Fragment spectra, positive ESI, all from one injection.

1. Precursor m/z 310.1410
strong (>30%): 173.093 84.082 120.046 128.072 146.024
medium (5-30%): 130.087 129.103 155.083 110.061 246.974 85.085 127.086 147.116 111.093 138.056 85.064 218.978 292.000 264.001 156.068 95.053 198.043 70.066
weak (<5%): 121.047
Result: Ion C14H20N3O5+, likely [M+H]+ of C14H19N3O5; structure open. Confidence 0.74. Retention time: 2.5 min.
Fragment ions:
  70.066: C4H8N+
  84.082: C5H10N+
  85.064: C5H9O+
  110.061: C6H8NO+
  111.093: C6H11N2+
  120.046: C7H6NO+
  128.072: C6H10NO2+
  129.103: C6H13N2O+
  130.087: C6H12NO2+
  138.056: C7H8NO2+
  155.083: C7H11N2O2+
  173.093: C7H13N2O3+

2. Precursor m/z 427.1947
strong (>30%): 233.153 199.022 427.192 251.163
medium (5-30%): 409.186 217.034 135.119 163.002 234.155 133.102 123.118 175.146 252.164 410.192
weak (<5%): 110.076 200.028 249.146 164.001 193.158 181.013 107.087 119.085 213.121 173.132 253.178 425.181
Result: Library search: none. No confident formula. Losses from the precursor: H2O to 409.186, C6H8O6 to 251.163. Small ions: 133.102 C10H13+, 123.118 C9H15+. Retention time: 2.6 min.

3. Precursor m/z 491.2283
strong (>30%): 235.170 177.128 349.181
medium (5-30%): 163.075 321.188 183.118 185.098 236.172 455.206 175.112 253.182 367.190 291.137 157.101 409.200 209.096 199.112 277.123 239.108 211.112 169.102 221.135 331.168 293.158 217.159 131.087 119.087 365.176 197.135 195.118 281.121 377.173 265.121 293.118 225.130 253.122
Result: Ion formula probably C26H35O9+. Confidence 0.53. Retention time: 3.2 min.
Fragment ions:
  119.087: C9H11+
  131.087: C10H11+
  169.102: C13H13+
  175.112: C12H15O+
  177.128: C12H17O+
  183.118: C14H15+
  185.098: C13H13O+
  195.118: C15H15+
  197.135: C15H17+
  209.096: C15H13O+
  211.112: C15H15O+
  217.159: C15H21O+
  225.130: C16H17O+
  235.170: C15H23O2+
  239.108: C16H15O2+
  253.182: C15H25O3+
  321.188: C22H25O2+
  349.181: C23H25O3+
  365.176: C23H25O4+

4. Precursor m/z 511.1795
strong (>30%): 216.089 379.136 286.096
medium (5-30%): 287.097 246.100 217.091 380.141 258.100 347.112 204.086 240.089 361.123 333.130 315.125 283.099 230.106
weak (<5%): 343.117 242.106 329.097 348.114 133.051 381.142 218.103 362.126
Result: [M+H]+ of C20H26N6O10; a weak lead is COC(=O)NC(C(=O)O)C(O)Cc1c(C)nc2n(C)c3c(ncn3C3OC(CO)C(O)C3O)c(=O)n12 or something close to it. Confidence 0.52. Retention time: 2.4 min.
Chance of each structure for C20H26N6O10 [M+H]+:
  COC(=O)NC(C(=O)O)C(O)Cc1c(C)nc2n(C)c3c(ncn3C3OC(CO)C(O)C3O)c(=O)n12 0.40
  not listed 0.60
Fragment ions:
  230.106: C11H12N5O+
  242.106: C12H12N5O+
  329.097: C8H17N4O10+
  333.130: C13H21N2O8+
  361.123: C12H19N5O8+•

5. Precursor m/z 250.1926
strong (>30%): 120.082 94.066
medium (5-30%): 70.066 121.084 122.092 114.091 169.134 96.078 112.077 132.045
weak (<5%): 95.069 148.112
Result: Ion C14H24N3O+, likely [M+H]+ of C14H23N3O; structure open. Confidence 0.76. Retention time: 1.2 min.
Fragment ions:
  70.066: C4H8N+
  94.066: C6H8N+
  112.077: C6H10NO+
  114.091: C6H12NO+
  120.082: C8H10N+
  132.045: C8H6NO+
  169.134: C9H17N2O+

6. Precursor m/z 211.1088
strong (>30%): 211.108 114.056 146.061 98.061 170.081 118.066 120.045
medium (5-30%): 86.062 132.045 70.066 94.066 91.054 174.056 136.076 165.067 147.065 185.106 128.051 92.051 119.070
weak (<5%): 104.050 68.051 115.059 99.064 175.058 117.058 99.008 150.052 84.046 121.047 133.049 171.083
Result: Ion formula probably C10H15N2O3+. Confidence 0.79. Retention time: 0.5 min.
Fragment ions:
  68.051: C4H6N+
  70.066: C4H8N+
  91.054: C7H7+
  92.051: C6H6N+
  94.066: C6H8N+
  98.061: C5H8NO+
  99.008: C4H3O3+
  104.050: C7H6N+
  114.056: C5H8NO2+
  118.066: C8H8N+
  120.045: C7H6NO+
  128.051: C9H6N+
  132.045: C8H6NO+
  136.076: C8H10NO+
  146.061: C9H8NO+
  165.067: C8H9N2O2+
  211.108: C10H15N2O3+ precursor

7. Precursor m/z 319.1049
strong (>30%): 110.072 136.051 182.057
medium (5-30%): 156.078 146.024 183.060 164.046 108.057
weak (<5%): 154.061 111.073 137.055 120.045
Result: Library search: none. Tentative formulas, best first: C14H15N4O5+, score 0.32. Retention time: 2.4 min.

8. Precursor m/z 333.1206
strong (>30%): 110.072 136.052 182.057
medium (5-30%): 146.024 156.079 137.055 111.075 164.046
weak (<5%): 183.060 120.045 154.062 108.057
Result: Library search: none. Tentative formulas, best first: C15H17N4O5+, score 0.33. Retention time: 3.0 min.

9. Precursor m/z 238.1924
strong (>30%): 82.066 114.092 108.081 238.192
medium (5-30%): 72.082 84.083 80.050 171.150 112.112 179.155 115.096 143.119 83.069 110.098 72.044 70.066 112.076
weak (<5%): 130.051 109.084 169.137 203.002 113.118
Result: Ion formula probably C13H24N3O+. Confidence 0.73. Retention time: 1.3 min.
Chance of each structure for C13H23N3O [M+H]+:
  CC(=O)NCCCCNCCCn1cccc1 (in silico) 0.13
  N-cyclohexyl-N'-(2-(4-morpholinyl)ethyl)carbodiimide, C(=NCCN1CCOCC1)=NC1CCCCC1 0.07
  not listed 0.80
Fragment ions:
  70.066: C4H8N+
  72.044: C3H6NO+
  72.082: C4H10N+
  80.050: C5H6N+
  82.066: C5H8N+
  108.081: C7H10N+
  110.098: C7H12N+
  112.076: C6H10NO+
  112.112: C7H14N+
  114.092: C6H12NO+
  143.119: C7H15N2O+
  171.150: C9H19N2O+
  179.155: C11H19N2+
  238.192: C13H24N3O+ precursor

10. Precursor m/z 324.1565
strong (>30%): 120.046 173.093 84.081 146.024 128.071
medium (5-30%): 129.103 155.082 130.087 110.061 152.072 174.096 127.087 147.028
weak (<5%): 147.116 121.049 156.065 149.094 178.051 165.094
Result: Ion C15H22N3O5+, likely [M+H]+ of C15H21N3O5; structure open. Confidence 0.84. Retention time: 3.1 min.
Chance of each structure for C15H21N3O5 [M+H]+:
  COC(=O)c1ccccc1NC(=O)NC(CCCCN)C(=O)O (in silico) 0.14
  not listed 0.86
Fragment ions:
  84.081: C5H10N+
  110.061: C6H8NO+
  120.046: C7H6NO+
  127.087: C6H11N2O+
  128.071: C6H10NO2+
  129.103: C6H13N2O+
  130.087: C6H12NO2+
  152.072: C8H10NO2+
  155.082: C7H11N2O2+
  173.093: C7H13N2O3+

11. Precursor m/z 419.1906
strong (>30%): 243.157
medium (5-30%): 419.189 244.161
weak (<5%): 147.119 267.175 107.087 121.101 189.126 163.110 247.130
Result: Ion formula probably C17H32NaO10+. Confidence 0.57. Retention time: 3.2 min.
Fragment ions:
  107.087: C8H11+
  121.101: C9H13+
  147.119: C11H15+
  243.157: C11H24NaO4+
  419.189: C17H32NaO10+ precursor

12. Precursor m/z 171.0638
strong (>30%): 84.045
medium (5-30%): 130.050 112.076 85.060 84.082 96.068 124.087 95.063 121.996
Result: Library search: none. No confident formula. Retention time: 0.5 min.

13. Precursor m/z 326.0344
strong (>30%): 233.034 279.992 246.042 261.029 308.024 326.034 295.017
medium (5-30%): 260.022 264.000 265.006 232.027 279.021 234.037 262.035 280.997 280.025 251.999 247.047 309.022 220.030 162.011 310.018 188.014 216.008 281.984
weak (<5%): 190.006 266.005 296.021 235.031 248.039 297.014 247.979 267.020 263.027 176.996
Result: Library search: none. Tentative formulas, best first: C13H12NO7S+, score 0.65. The first would be C13H11NO7S as [M+H]+. Assuming C13H12NO7S+: fragments: 308.024 C13H10NO6S+, 279.992 C11H6NO6S+, 264.000 C11H6NO5S+, 251.999 C10H6NO5S+, 248.039 C12H10NO3S+, 246.042 C12H8NO5+, 232.027 C11H6NO5+. Losses from the precursor: H2O to 308.024, C2H6O to 279.992. Retention time: 1.7 min.

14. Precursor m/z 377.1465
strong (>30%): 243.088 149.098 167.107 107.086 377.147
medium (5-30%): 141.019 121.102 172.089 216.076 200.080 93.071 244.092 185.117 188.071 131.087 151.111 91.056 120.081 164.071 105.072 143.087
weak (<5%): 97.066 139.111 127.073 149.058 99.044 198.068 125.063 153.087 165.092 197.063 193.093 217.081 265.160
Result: [M+H]+ of C17H20N4O6; probably Riboflavin, Cc1cc2nc3c(=O)[nH]c(=O)nc-3n(CC(O)C(O)C(O)CO)c2cc1C or a near isomer. Another ion of the same compound would help confirm this. Confidence 0.70. Retention time: 2.9 min.
Fragment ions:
  91.056: C7H7+
  93.071: C7H9+
  97.066: C6H9O+
  105.072: C8H9+
  107.086: C8H11+
  120.081: C8H10N+
  121.102: C9H13+
  131.087: C10H11+
  141.019: C6H5O4+
  143.087: C11H11+
  149.098: C10H13O+
  164.071: C9H10NO2+
  167.107: C10H15O2+
  172.089: C10H10N3+
  200.080: C8H12N2O4+•
  216.076: C8H12N2O5+•
  243.088: C11H15O6+
  377.147: C17H21N4O6+ precursor

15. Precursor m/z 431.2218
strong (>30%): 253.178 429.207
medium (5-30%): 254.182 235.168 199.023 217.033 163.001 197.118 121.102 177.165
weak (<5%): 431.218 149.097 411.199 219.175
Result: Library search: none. No confident formula. Small ions: 121.102 C9H13+. Retention time: 2.8 min.

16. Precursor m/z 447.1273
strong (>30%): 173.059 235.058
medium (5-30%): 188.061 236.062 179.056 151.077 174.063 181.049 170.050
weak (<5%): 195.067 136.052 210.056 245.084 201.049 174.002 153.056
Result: Ion formula probably C20H24NaO10+. Confidence 0.69. Retention time: 1.5 min.
Fragment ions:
  151.077: C9H11O2+
  173.059: C9H10NaO2+
  179.056: C6H11O6+
  181.049: C7H10NaO4+
  195.067: C10H11O4+

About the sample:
Organism: Homo sapiens
Instrument: maXis
Method: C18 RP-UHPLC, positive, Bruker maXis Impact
Clinical group: pregnant
Material: urine
Treatment: after probiotic supplement
Project: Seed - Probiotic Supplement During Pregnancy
